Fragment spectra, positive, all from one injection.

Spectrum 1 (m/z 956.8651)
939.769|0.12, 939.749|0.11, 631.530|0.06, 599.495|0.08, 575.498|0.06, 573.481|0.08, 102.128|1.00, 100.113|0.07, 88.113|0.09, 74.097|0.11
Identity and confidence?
Low-mass fragments fit 102.128 C6H16N+, 74.097 C4H12N+. Retention 10.2 min.

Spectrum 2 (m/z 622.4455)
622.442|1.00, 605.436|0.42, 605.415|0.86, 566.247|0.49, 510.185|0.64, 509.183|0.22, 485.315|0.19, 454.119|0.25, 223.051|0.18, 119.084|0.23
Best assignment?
Ion formula probably C30H65NNaO10+. This ion alone may not settle the call. Retention 5.1 min.

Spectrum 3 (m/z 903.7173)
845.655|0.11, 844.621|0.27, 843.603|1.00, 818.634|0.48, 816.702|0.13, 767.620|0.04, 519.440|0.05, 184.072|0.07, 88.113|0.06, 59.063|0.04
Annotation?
Ion formula probably C57H95N2O6+. This ion alone may not settle the call. Retention 9.4 min.

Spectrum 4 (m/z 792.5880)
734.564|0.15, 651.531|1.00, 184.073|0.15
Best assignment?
Tentatively the lipid PC O-38:6 (C46H82NO7P, [M+H]+). The call may need more than this one scan. Estimated probability 0.54. Retention 6.8 min.
Annotated peaks: 184.073 C5H15NO4P+; 734.564 C44H79O6P+•

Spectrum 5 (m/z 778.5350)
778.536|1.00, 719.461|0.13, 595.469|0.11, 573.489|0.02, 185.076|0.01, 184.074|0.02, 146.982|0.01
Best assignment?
Ion formula probably C42H78NNaO8P+. Estimated probability 0.51. Retention 6.1 min.
Annotated peaks: 146.982 C2H5NaO4P+; 573.489 C37H65O4+; 719.461 C39H69NaO8P+ (C3H9N lost); 778.536 precursor

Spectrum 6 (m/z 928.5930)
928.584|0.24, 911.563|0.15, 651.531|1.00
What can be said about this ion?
Tentatively the lipid PI 40:6 (C49H83O13P, [M+NH4]+). Estimated probability 0.58. Retention 5.8 min.
Annotated peaks: 911.563 C49H84O13P+ (NH3 lost); 928.584 precursor

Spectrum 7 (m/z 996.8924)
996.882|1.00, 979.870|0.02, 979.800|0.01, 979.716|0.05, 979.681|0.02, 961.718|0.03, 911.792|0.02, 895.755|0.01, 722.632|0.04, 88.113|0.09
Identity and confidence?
Ion formula probably C64H118NO6+. Estimated probability 0.86. Retention 10.6 min.
Annotated peaks: 722.632 C44H84NO6+; 911.792 C58H105NO6+•; 979.870 C64H115O6+ (NH3 lost)

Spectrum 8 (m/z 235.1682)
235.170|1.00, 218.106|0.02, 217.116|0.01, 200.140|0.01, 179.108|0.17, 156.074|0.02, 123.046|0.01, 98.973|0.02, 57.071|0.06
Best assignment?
Ion formula probably C15H23O2+. The call may need more than this one scan. Retention 4.9 min.

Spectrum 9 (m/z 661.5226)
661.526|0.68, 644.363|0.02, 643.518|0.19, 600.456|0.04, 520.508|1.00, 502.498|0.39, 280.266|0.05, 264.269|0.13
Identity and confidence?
Probably PE-Cer 34:1;O2, C36H73N2O6P, as [M+H]+. Estimated probability 0.73. Retention 5.9 min.
Annotated peaks: 264.269 C18H34N+; 502.498 C34H64NO+ (C2H10NO5P lost); 520.508 C34H66NO2+ (C2H8NO4P lost); 643.518 C36H72N2O5P+ (H2O lost); 661.526 precursor

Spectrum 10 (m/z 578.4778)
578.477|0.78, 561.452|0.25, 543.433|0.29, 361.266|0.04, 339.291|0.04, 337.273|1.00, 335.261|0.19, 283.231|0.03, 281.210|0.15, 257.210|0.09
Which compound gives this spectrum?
Likely formula C35H60O5 ([M+NH4]+, ion C35H64NO5+). Class: Glycerolipids. Estimated probability 0.86. Retention 6.2 min.
Annotated peaks: 257.210 C15H29O3+; 281.210 C17H29O3+; 337.273 C21H37O3+; 339.291 C21H39O3+; 561.452 C35H61O5+ (NH3 lost); 578.477 precursor

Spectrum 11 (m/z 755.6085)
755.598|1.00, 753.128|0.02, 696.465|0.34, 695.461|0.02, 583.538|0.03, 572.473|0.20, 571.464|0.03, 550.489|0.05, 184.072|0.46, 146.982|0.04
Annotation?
Likely formula C43H83N2O6P ([M+H]+, ion C43H84N2O6P+). Retention 6.3 min.

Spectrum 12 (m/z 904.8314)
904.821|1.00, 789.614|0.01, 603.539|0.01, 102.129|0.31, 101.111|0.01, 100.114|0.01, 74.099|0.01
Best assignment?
Ion formula probably C57H110NO6+. A better scan would help confirm this. Retention 10.1 min.

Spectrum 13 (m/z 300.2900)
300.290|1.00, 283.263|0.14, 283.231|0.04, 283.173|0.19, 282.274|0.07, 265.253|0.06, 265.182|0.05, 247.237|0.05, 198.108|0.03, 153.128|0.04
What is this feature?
Ion formula probably C18H38NO2+. Retention 2.4 min.

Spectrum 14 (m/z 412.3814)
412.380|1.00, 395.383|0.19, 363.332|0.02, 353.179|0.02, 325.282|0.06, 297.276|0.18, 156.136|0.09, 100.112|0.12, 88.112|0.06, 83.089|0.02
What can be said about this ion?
Low-mass fragments fit 100.112 C6H14N+, 88.112 C5H14N+. Retention 5.2 min.

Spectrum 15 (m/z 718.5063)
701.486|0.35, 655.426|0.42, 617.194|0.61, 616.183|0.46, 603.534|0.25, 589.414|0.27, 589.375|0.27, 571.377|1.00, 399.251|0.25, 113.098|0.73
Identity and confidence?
Ion formula probably C36H73NNaO11+. This ion alone may not settle the call. Retention 2.8 min.

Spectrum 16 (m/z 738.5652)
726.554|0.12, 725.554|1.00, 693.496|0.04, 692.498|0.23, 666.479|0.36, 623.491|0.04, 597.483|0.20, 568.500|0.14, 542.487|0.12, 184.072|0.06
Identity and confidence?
Tentative formulas, best first: C39H81NO9P+ (82% of fragment height). Retention 6.1 min.

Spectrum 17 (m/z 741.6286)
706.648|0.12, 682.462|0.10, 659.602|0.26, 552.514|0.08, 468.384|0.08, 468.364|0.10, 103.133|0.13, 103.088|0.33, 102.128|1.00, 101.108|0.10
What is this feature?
Low-mass fragments fit 103.088 C4H11N2O+, 102.128 C6H16N+, 101.108 C5H13N2+. Retention 8.7 min.

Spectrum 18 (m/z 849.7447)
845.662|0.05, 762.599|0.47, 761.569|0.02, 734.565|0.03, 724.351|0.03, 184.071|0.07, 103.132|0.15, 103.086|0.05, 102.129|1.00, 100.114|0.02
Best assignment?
Low-mass fragments fit 103.086 C4H11N2O+, 102.129 C6H16N+. Retention 9.6 min.

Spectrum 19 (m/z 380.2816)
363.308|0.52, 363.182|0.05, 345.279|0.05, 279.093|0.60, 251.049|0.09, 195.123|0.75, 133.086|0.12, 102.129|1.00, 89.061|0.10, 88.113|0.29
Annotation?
Low-mass fragments fit 102.129 C6H16N+, 88.113 C5H14N+. Retention 12.9 min.

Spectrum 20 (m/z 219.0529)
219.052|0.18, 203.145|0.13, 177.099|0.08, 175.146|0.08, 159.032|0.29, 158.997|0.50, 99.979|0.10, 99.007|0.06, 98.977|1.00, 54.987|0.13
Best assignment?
Likely metal adduct ion. Estimated probability 0.60. Retention 8.3 min.

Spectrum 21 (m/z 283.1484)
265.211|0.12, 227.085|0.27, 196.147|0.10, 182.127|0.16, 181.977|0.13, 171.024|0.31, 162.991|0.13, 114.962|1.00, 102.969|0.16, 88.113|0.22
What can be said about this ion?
Losses from the precursor: C4H8 to 227.085. Retention 11.7 min.

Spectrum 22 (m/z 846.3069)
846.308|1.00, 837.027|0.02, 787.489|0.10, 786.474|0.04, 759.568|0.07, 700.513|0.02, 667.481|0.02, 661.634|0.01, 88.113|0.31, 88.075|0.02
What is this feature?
Low-mass fragments fit 88.113 C5H14N+, 88.075 C4H10NO+. Retention 5.5 min.

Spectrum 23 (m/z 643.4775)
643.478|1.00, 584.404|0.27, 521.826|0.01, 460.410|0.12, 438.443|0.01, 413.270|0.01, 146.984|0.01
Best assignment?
Likely formula C33H69N2O6P ([M+Na]+, ion C33H69N2NaO6P+). Estimated probability 0.81. Retention 4.0 min.
Annotated peaks: 146.984 C4H4O4P+; 460.410 C28H55NNaO2+ (C5H14NO4P lost); 584.404 C30H60NNaO6P+ (C3H9N lost); 643.478 precursor
Possible structures for C33H69N2O6P [M+Na]+ (probability): CCCCCCCCCCCCCOC(CNC(=O)CCCCCCCCCCC)COP(=O)([O-])OCC[N+](C)(C)C: 14%; CCCCCCCCCCCCCCCCCC(=O)NCC(COP(=O)([O-])OCC[N+](C)(C)C)OCCCCCCC: 10%; CCCCCCCCCCCCCCCCCOC(CNC(=O)CCCCCCC)COP(=O)([O-])OCC[N+](C)(C)C: 8%; CCCCCCCCCCCCCC(=O)NCC(COP(=O)([O-])OCC[N+](C)(C)C)OCCCCCCCCCCC: 6%; something else: 62%

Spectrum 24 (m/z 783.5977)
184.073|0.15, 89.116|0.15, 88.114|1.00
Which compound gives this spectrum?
Ion formula probably C44H84N2O7P+. Retention 9.4 min.

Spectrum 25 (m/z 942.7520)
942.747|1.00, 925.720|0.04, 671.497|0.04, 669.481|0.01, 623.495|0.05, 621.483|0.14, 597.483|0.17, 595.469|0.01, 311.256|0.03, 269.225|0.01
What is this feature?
Composition C61H100NO6+; not identified further. A better scan would help confirm this. Retention 9.8 min.

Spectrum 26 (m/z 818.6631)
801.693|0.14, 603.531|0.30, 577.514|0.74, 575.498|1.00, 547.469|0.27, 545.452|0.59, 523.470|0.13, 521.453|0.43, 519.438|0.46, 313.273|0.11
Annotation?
Ion formula probably C48H93KNO6+. This ion alone may not settle the call. Retention 9.9 min.

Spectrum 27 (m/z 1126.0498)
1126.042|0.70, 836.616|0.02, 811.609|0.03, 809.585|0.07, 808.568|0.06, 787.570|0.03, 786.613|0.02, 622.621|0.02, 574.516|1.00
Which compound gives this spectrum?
Ion formula probably C70H138N2NaO6+. This ion alone may not settle the call. Much of the strong signal is not assigned to this ion. Retention 7.2 min.

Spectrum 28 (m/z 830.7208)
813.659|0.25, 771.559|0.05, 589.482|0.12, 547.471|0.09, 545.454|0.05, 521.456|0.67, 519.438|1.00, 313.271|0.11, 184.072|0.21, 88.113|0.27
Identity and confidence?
Ion formula probably C52H96NO6+. A better scan would help confirm this. Estimated probability 0.76. Retention 9.2 min.
Annotated peaks: 184.072 C9H12O4+•; 519.438 C33H59O4+; 521.456 C33H61O4+; 545.454 C35H61O4+; 547.471 C35H63O4+; 589.482 C37H65O5+

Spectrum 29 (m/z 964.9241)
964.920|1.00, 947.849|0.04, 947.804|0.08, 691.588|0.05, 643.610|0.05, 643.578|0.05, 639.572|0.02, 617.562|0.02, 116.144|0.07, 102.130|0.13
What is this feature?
Low-mass fragments fit 116.144 C7H18N+. Retention 10.9 min.

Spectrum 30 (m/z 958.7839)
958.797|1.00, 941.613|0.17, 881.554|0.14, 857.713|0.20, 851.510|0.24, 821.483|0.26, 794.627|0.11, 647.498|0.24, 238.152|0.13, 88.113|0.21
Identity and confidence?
Ion formula probably C62H104NO6+. Retention 9.5 min.

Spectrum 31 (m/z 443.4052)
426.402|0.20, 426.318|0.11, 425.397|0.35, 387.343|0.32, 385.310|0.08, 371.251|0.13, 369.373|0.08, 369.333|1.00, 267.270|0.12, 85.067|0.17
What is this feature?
Losses from the precursor: H2O to 425.397, C4H8 to 387.343. Retention 5.9 min.

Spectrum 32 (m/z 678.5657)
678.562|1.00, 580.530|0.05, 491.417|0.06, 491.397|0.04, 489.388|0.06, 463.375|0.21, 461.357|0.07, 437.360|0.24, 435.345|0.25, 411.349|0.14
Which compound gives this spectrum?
Ion formula probably C41H76NO6+. Class: Glycerolipids. Estimated probability 0.76. Retention 8.2 min.
Annotated peaks: 411.349 C25H47O4+; 435.345 C27H47O4+; 437.360 C27H49O4+; 491.397 C30H53NO4+•; 580.530 C36H70NO4+ (C5H6O2 lost); 678.562 precursor

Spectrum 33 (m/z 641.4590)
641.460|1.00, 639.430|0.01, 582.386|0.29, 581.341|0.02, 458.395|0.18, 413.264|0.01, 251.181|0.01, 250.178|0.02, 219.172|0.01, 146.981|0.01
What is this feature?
Tentatively the lipid SM 28:1;O2 (C33H67N2O6P, [M+Na]+). A better scan would help confirm this. Estimated probability 0.64. Retention 3.6 min.
Annotated peaks: 250.178 C13H25NNaO2+; 458.395 C28H53NNaO2+ (C5H14NO4P lost); 582.386 C30H58NNaO6P+ (C3H9N lost); 641.460 precursor

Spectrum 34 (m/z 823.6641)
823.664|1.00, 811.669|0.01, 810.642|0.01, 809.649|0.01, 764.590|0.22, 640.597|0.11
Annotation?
Composition C46H93N2NaO6P+; not identified further. Class: Sphingolipids. Estimated probability 0.91. Retention 8.2 min.
Annotated peaks: 764.590 C43H84NNaO6P+ (C3H9N lost); 823.664 precursor

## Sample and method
Source: Homo sapiens
Material: postmortem serum
Method: positive mode
Clinical group: control (non-SIDS death)
Title: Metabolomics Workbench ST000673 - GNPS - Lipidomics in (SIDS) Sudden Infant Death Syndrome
